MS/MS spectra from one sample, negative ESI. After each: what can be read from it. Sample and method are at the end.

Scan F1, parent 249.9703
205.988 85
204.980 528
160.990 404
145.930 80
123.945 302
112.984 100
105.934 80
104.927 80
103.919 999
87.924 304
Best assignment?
Likely inorganic or metal-containing ion. The spectrum may be mixed. Retention time: 20.5 min. CE 25.

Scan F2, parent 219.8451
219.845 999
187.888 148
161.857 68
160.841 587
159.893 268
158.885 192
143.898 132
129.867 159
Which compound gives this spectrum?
Likely inorganic or metal-containing ion. The spectrum may be mixed. Retention time: 20.5 min. CE 25.

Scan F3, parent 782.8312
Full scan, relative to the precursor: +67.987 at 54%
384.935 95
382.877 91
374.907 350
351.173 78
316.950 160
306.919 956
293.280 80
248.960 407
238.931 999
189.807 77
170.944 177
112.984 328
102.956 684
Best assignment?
Likely salt cluster ion: C11H11O22ClNa11-. Retention time: 20.5 min. CE 25.

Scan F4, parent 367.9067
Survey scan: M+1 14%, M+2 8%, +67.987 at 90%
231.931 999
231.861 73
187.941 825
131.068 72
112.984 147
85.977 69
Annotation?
Likely inorganic or metal-containing ion. A better scan would help confirm this. Retention time: 20.5 min. CE 25.

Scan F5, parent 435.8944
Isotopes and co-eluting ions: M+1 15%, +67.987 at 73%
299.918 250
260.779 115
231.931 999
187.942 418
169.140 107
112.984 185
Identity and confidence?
Likely inorganic or metal-containing ion. Retention time: 20.5 min. CE 25.

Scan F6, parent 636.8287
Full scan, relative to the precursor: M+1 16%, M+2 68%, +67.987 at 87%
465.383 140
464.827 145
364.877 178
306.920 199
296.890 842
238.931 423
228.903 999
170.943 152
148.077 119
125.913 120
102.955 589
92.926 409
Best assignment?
Likely inorganic or metal-containing ion. Retention time: 20.5 min. CE 25.

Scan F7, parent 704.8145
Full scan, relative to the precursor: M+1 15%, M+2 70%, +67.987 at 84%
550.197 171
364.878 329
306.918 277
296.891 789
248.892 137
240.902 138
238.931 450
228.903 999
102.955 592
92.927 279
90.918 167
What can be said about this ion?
Likely salt cluster ion: C9H9O18Cl2Na10-. Retention time: 20.5 min. CE 25.

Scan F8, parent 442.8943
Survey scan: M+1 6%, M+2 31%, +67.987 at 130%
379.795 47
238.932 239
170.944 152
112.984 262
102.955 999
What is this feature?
Likely inorganic or metal-containing ion. Retention time: 20.5 min. CE 25.

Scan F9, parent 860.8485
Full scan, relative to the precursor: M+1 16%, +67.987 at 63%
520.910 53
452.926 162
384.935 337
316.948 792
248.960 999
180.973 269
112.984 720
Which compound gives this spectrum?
Likely salt cluster ion: C13H9O22F6Na10-. Retention time: 20.5 min. CE 25.

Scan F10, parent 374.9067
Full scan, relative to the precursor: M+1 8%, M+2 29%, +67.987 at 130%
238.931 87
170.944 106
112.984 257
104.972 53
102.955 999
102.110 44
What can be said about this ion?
Likely salt cluster ion: C5H5O10ClNa5-. Retention time: 20.5 min. CE 25.

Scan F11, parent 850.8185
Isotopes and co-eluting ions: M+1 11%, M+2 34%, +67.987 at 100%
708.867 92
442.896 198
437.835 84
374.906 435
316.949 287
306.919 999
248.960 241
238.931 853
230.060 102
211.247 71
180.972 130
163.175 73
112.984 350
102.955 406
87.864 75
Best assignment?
Likely salt cluster ion: C12H12O24ClNa12-. Retention time: 20.5 min. CE 25.

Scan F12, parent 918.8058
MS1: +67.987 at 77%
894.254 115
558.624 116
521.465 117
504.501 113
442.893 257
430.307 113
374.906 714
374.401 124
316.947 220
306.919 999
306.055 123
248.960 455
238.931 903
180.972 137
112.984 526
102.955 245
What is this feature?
Likely salt cluster ion: C13H13O26ClNa13-. Retention time: 20.5 min. CE 25.

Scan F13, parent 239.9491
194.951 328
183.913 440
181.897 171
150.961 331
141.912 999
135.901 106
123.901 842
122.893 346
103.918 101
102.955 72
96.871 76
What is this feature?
Likely inorganic or metal-containing ion. Retention time: 20.5 min. CE 25.

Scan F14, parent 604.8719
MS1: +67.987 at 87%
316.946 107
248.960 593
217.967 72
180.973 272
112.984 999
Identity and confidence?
Likely inorganic or metal-containing ion. Retention time: 20.5 min. CE 25.

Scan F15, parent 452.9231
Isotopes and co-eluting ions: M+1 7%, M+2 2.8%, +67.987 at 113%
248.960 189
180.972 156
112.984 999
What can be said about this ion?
Likely inorganic or metal-containing ion. Retention time: 20.5 min. CE 25.

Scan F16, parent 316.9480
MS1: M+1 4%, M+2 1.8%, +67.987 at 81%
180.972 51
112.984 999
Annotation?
Likely salt cluster ion: C5HO6F6Na2-. Retention time: 20.5 min. CE 25.

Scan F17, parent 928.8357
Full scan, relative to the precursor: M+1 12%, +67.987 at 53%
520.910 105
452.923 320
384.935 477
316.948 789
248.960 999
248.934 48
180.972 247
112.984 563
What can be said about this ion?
Likely salt cluster ion: C14H10O24F6Na11-. Retention time: 20.5 min. CE 25.

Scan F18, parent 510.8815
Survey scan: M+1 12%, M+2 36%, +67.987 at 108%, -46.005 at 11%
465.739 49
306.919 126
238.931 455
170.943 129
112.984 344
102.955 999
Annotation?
Likely inorganic or metal-containing ion. Retention time: 20.5 min. CE 25.

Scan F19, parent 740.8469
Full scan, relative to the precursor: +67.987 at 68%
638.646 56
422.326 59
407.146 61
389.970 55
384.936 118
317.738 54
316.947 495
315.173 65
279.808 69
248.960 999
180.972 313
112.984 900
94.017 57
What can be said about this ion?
Likely salt cluster ion: C11H11O22Na9K-. Retention time: 20.5 min. CE 25.

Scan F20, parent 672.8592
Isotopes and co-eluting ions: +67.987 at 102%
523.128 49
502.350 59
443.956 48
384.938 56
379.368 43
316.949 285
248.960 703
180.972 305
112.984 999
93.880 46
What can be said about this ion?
Likely inorganic or metal-containing ion. Retention time: 20.5 min. CE 25.

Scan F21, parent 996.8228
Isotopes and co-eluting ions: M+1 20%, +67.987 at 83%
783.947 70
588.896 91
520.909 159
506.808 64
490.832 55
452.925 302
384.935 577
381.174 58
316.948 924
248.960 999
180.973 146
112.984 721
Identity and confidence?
Likely salt cluster ion: C15H11O26F6Na12-. Retention time: 20.5 min. CE 25.

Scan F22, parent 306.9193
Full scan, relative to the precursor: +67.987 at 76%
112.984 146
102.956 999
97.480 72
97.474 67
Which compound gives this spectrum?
Likely inorganic or metal-containing ion. Retention time: 20.5 min. CE 25.

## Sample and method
Sample origin: Homo sapiens
Mass spectrometer: Thermo Q Exactive Orbitrap
Extract: methanol-chloroform lipid extraction
Material: renal cancer cells
Method: negative ion mode
Medium: DMEM with 10% fetal bovine serum
Strain: RCC4
Genotype: STBD1 knockdown (shSTBD1)
Project: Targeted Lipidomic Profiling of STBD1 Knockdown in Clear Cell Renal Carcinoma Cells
